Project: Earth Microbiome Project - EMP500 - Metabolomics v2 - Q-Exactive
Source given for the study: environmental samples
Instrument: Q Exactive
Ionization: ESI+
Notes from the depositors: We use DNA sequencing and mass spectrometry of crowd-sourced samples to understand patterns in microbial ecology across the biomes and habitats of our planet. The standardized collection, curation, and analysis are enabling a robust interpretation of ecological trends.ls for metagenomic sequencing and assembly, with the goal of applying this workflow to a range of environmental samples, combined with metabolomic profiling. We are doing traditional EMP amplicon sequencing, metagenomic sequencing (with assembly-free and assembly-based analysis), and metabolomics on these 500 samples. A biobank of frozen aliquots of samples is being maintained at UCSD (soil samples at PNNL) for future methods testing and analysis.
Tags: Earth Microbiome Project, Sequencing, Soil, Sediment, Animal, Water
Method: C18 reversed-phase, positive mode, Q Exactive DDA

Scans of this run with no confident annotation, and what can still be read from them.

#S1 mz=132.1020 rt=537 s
above 60% of base peak: 62.9295 73.0287 [C3H5O2+ (C3H9N lost)] 132.1020 [C6H14NO2+ (precursor)]. 25-60%: 60.0813 [C3H10N+ (C3H4O2 lost)] 121.9662. 5-25%: 88.0044 89.0024 90.9768 91.0289 97.0095. below 5%: 91.0544 103.9556.
Assignment: C6H14NO2+; most likely C6H14NO2 as [M]+. No structure assigned. Likely class: Organonitrogen compounds.
Structure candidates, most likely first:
- 2-formyloxyethyl(trimethyl)azanium, C[N+](C)(C)CCOC=O as [M]+ 26%
- Beta-alanine betaine, C[N+](C)(C)CCC(=O)[O-] as [M+H]+ 11%
- other 63%

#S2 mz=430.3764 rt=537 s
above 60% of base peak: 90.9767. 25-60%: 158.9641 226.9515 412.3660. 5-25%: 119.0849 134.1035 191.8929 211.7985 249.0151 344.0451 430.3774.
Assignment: Ion formula probably C29H49O2+. What was isolated is the M+1 isotope of that ion.

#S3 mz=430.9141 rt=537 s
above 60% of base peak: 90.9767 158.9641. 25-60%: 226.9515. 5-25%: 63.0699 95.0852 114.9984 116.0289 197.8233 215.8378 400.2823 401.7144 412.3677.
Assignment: Probably not a sample metabolite as such: salt cluster ion, C6H6O12Na7+.

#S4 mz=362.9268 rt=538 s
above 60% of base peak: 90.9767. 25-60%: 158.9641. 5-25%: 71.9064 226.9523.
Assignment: Probably not a sample metabolite as such: salt cluster ion, C5H5O10Na6+.

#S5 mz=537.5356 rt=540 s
above 60% of base peak: 282.2791 [C18H36NO+]. 5-25%: 281.2957 [C18H37N2+] 299.3055 [C18H39N2O+]. below 5%: 537.5388 [C34H69N2O2+ (precursor)].
Assignment: [M+H]+ of C34H68N2O2; probably N-[2-(hexadecanoylamino)ethyl]hexadecanamide, CCCCCCCCCCCCCCCC(=O)NCCNC(=O)CCCCCCCCCCCCCCC or a near isomer. Likely class: Fatty Acyls.
Structure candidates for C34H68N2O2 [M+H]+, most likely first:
- N-[2-(hexadecanoylamino)ethyl]hexadecanamide, CCCCCCCCCCCCCCCC(=O)NCCNC(=O)CCCCCCCCCCCCCCC 73%
- 2-hexyl-N-[2-(2-hexyldecanoylamino)ethyl]decanamide, CCCCCCCCC(CCCCCC)C(=O)NCCNC(=O)C(CCCCCC)CCCCCCCC 4%
- other 23%

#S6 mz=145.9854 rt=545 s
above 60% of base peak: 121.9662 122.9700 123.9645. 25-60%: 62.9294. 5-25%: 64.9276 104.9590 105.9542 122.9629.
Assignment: Likely inorganic or metal-containing ion.

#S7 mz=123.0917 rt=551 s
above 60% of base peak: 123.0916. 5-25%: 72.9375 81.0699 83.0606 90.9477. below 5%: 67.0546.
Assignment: Ion formula C7H11N2+; adduct and structure open. This scan alone may not settle the call.

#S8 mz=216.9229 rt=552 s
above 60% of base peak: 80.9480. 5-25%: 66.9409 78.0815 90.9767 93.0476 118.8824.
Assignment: Likely inorganic or metal-containing ion.
